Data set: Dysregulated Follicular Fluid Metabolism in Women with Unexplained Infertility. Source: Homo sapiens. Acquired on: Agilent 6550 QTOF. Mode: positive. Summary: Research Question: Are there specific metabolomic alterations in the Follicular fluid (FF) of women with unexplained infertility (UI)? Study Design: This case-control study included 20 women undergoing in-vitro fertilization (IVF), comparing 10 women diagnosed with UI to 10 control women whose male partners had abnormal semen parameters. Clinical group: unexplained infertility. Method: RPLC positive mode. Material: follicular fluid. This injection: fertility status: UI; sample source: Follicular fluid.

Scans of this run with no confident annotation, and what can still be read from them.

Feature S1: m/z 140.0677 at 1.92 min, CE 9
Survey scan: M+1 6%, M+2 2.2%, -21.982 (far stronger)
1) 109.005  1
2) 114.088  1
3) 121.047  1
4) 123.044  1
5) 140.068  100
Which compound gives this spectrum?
Tentative composition C5H11NNaO2+. This ion alone may not settle the call.

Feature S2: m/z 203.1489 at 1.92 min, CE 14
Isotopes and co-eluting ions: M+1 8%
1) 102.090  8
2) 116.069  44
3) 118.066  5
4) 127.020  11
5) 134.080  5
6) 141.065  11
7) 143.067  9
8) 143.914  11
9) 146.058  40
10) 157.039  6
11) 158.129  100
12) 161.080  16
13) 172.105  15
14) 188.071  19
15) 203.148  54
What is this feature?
Tentative composition C8H19N4O2+. A better scan would help confirm this.

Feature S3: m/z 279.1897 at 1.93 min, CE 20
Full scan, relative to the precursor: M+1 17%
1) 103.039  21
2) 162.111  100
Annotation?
Small ions: 162.111 C7H16NO3+. Formula candidates: C12H27N2O5+ (53% of fragment height). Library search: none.

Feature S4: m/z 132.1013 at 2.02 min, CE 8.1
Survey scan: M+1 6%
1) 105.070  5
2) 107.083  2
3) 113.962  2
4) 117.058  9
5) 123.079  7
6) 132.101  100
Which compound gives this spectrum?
Ion formula C6H14NO2+; adduct and structure open.

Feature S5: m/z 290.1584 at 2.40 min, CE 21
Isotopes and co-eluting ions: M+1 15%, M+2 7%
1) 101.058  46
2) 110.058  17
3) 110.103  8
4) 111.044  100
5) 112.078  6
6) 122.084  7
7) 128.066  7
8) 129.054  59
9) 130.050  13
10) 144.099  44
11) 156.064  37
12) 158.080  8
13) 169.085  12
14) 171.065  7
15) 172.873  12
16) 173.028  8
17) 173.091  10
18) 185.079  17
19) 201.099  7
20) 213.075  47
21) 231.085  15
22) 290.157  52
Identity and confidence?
Tentative composition C13H24NO6+. Estimated probability 0.75.
Annotated peaks: 101.058 C5H9O2+; 110.058 C6H8NO+; 111.044 C6H7O2+; 129.054 C6H9O3+; 156.064 C7H10NO3+; 158.080 C7H12NO3+; 169.085 C9H13O3+; 171.065 C8H11O4+; 185.079 C9H13O4+; 213.075 C10H13O5+ loss of C3H11NO; 231.085 C10H15O6+ loss of C3H9N; 290.157 C13H24NO6+ (precursor)

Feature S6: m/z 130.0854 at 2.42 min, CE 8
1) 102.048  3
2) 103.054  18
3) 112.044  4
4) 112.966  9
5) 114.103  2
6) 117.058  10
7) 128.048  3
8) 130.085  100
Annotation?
Ion formula C6H12NO2+; adduct and structure open. A better scan would help confirm this. The spectrum may be mixed.

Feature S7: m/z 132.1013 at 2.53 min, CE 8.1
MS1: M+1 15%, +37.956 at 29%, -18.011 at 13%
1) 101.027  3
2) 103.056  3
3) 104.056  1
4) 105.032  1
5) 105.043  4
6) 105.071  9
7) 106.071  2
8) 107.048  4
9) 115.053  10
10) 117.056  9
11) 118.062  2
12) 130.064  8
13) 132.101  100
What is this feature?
Tentative composition C6H14NO2+.

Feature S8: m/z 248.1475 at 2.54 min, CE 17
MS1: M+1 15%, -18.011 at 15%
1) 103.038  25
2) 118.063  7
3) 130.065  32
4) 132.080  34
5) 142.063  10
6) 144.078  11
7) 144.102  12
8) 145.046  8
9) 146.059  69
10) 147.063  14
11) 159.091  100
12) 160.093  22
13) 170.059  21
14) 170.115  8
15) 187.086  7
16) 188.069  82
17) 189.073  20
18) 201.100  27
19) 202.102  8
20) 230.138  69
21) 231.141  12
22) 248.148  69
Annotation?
Mass differences fit H2O to 230.138. Small ions: 159.091 C10H11N2+, 144.102 C7H14NO2+, 132.080 C9H10N+, 130.065 C9H8N+, 103.038 C4H7O3+. Commonly read as 159.091 (tryptophan immonium), 130.065 (indole methylene), though other structures fit. Formula: undetermined. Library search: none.

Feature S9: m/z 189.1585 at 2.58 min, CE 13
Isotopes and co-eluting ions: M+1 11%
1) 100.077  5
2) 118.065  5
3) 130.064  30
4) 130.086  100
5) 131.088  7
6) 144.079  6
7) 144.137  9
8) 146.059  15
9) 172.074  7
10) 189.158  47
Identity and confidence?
Tentative composition C9H21N2O2+. Estimated probability 0.72.
Annotated peaks: 130.086 C6H12NO2+ loss of C3H9N; 144.137 C8H18NO+ loss of CH3NO; 189.158 C9H21N2O2+ (precursor)

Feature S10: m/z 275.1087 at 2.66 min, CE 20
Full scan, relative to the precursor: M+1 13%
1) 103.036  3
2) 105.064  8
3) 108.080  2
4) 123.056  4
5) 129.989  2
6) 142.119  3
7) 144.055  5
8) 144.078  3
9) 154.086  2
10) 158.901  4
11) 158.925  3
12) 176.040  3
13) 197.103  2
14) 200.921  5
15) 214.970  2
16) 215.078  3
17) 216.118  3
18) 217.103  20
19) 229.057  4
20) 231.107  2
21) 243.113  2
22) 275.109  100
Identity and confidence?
Formula: undetermined. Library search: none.

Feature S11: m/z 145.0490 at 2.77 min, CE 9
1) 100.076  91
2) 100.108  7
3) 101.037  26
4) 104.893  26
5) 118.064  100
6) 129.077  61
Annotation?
Tentative composition C6H9O4+.

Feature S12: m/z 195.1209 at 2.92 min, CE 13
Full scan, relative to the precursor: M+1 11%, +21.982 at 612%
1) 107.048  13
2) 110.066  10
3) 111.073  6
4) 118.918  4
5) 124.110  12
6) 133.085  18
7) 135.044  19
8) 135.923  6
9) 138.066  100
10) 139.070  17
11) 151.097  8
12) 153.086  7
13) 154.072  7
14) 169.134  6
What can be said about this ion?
Small ions: 151.097 C7H11N4+, 133.085 C6H13O3+. Commonly read as 133.085 (polyethylene glycol unit), though other structures fit. Formula: undetermined. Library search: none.

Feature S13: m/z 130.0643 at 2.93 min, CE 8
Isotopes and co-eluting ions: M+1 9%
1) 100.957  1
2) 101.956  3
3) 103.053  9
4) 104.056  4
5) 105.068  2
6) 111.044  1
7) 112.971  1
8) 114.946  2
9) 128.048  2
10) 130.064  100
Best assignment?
Ion formula C9H8N+; adduct and structure open.

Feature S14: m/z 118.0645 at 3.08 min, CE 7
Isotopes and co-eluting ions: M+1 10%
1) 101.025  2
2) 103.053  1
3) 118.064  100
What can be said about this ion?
Ion formula C8H8N+; adduct and structure open. May be an in-source fragment.

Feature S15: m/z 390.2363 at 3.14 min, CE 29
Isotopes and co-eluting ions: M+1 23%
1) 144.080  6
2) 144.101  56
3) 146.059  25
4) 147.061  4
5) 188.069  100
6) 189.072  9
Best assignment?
Small ions: 144.101 C7H14NO2+, 144.080 C10H10N+. Formula: undetermined. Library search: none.

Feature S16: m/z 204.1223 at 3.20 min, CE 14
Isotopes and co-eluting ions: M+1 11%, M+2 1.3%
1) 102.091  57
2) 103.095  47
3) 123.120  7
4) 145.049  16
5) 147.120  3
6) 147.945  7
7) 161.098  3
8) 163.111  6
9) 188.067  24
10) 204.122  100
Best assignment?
Tentative composition C9H18NO4+.

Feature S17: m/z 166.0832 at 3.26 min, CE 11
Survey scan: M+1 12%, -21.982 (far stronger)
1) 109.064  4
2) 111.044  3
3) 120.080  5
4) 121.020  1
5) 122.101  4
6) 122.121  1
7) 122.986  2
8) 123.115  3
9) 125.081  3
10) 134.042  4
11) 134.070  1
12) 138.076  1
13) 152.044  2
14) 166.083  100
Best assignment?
Ion formula C7H13NNaO2+; adduct and structure open. This ion alone may not settle the call.

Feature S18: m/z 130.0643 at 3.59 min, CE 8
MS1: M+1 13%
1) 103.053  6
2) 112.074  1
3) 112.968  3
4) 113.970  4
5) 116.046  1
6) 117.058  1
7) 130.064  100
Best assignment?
Ion formula C9H8N+; adduct and structure open.

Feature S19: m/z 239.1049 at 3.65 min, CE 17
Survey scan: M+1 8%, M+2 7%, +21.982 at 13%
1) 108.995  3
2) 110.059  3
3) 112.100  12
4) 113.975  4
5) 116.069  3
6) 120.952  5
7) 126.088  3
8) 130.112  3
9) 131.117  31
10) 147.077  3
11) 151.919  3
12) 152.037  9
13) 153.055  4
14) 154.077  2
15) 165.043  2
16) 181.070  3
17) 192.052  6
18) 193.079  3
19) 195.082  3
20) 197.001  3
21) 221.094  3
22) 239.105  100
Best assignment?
[M+H]+ of C8H18N2O4S; best candidate, uncertain: 4-(2-Hydroxyethyl)-1-piperazineethanesulfonic acid, O=S(=O)(O)CCN1CCN(CCO)CC1. Class: Diazinanes. Estimated probability 0.58.
Candidates for C8H18N2O4S [M+H]+, with the chance of each: 4-(2-Hydroxyethyl)-1-piperazineethanesulfonic acid, O=S(=O)(O)CCN1CCN(CCO)CC1 (0.58); other (0.42)
Annotated peaks: 108.995 C2H5O3S+; 110.059 C6H8NO+; 113.975 C4H2O2S+•; 116.069 C5H10NO2+; 131.117 C6H15N2O+; 152.037 C4H10NO3S+ loss of C4H9NO; 221.094 C8H17N2O3S+ loss of H2O; 239.105 C8H19N2O4S+ (precursor)

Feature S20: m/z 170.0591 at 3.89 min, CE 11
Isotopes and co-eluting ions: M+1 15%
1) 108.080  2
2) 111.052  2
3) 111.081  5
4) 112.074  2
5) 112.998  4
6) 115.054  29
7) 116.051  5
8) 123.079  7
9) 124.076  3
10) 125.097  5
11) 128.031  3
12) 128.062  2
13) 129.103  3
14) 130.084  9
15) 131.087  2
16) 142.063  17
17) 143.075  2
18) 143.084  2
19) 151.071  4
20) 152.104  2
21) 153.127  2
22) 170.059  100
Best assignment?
Tentative composition C11H8NO+.

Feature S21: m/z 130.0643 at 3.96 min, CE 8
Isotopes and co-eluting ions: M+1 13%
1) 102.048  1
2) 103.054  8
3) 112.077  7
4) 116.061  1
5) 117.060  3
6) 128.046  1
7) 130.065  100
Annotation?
Ion formula C9H8N+; adduct and structure open.

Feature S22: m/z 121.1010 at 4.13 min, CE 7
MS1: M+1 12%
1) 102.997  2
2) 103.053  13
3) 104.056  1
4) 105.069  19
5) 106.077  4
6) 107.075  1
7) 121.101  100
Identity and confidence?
Ion formula C9H13+; adduct and structure open. A better scan would help confirm this. Estimated probability 0.98.
Annotated peaks: 105.069 C8H9+ loss of CH4; 106.077 C8H10+•; 121.101 C9H13+ (precursor)
